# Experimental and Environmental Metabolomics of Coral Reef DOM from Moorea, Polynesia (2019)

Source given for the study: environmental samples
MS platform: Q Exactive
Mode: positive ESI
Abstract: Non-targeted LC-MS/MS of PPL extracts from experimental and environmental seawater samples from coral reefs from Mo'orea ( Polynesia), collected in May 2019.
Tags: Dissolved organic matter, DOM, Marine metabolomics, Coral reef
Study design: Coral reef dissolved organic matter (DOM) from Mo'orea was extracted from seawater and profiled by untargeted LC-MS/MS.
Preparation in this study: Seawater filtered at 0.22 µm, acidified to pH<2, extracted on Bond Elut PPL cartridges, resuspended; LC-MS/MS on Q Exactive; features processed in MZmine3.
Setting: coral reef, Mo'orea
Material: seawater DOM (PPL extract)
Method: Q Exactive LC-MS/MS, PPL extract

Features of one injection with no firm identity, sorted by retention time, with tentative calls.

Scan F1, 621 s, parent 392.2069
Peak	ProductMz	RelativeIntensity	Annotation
1	163.0755	100	C10H11O2+
2	199.1330	95	C11H19O3+ (C10H11NO3 lost)
3	105.0336	34	C7H5O+
4	135.0805	10	C9H11O+
5	109.1013	9	C8H13+
6	95.0856	8	C7H11+
7	257.1746	6	C14H25O4+ (C7H5NO2 lost)
8	275.1825	6
9	107.0857	6	C8H11+
10	81.0701	5	C6H9+
11	149.0235	4	C8H5O3+
12	155.1071	4	C9H15O2+
13	93.0700	4	C7H9+
14	137.0598	4	C8H9O2+
15	125.0963	4	C8H13O+
16	103.0754	4
17	149.0603	4
18	173.1175	4
19	153.0911	4
20	95.0492	3
21	91.0541	3
22	137.0961	3
Assignment: Best ion formula, uncertain: C21H30NO6+. Estimated probability 0.78.

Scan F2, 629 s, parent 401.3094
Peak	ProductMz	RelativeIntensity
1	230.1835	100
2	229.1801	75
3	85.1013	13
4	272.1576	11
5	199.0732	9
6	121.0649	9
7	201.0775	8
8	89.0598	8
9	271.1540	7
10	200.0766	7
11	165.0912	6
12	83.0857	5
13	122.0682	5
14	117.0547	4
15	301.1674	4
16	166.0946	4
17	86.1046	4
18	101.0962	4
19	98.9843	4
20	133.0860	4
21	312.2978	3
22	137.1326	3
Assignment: Best ion formula, uncertain: C22H42NO5+. What was isolated is the M+1 isotope of that ion.

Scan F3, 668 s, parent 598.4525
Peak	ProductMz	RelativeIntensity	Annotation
1	255.2321	100	C16H31O2+
2	89.0597	15	C4H9O2+
3	154.1230	11	C9H16NO+
4	200.1648	9	C11H22NO2+
5	95.0856	9	C7H11+
6	133.0862	8	C6H13O3+
7	109.1013	8	C8H13+
8	85.0650	7	C5H9O+
9	163.0752	7	C10H11O2+
10	93.0700	6	C7H9+
11	107.0857	6	C8H11+
12	109.0650	6	C7H9O+
13	119.0856	5	C9H11+
14	81.0702	5	C6H9+
15	182.1547	5	C11H20NO+
16	155.1264	5
17	131.0856	5	C10H11+
18	171.1488	5
19	125.0961	5	C8H13O+
20	95.0491	5	C6H7O+
21	133.1010	5	C10H13+
22	135.1169	5	C10H15+
Assignment: Tentatively CCCCCCCCCCCCCC(=O)OCCOCCOCCOCCOCCOCCOCCOCCO or a related isomer (C30H60O10, [M+NH4]+). Likely class: Fatty Acyls. Estimated probability 0.51.
Candidates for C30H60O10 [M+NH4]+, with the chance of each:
  0.41 CCCCCCCCCCCCCC(=O)OCCOCCOCCOCCOCCOCCOCCOCCO
  0.59 other

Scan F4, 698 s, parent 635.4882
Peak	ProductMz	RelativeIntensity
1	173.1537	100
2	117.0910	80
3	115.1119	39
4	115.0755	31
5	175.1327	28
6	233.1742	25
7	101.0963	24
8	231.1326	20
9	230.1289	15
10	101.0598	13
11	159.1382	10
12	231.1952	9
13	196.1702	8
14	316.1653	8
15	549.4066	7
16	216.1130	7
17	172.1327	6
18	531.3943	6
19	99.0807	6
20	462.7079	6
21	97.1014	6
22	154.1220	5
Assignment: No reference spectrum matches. Formula: undetermined. Fragments with one fitting formula: 173.1537 C10H21O2+, 159.1382 C9H19O2+, 117.0910 C6H13O2+, 115.1119 C7H15O+, 115.0755 C6H11O2+, 101.0963 C6H13O+, 101.0598 C5H9O2+, 99.0807 C6H11O+, 97.1014 C7H13+.

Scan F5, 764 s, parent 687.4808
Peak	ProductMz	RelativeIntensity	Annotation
1	687.4793	100	precursor
2	515.3718	26	C30H52NaO5+ (C9H16O3 lost)
3	405.2249	14	C21H34NaO6+
4	109.1013	14	C8H13+
5	91.0573	12
6	195.0989	9	C9H16NaO3+
7	81.0698	8	C6H9+
8	95.0855	5	C7H11+
9	362.0287	5
10	488.3256	5
11	360.0299	5
12	576.0345	4
13	361.0247	4
14	93.0540	4	C3H9O3+
15	312.3337	4
16	122.8751	4
Assignment: Best ion formula, uncertain: C39H68NaO8+. Estimated probability 0.69.

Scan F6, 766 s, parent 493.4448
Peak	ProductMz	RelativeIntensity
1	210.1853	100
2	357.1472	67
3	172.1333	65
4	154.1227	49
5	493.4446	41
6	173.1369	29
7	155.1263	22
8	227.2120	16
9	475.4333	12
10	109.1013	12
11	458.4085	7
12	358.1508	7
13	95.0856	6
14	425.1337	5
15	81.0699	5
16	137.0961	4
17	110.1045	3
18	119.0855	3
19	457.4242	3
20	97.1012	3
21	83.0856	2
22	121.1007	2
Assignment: Best ion formula, uncertain: C31H58NO3+. What was isolated is the M+1 isotope of that ion. Estimated probability 0.85.
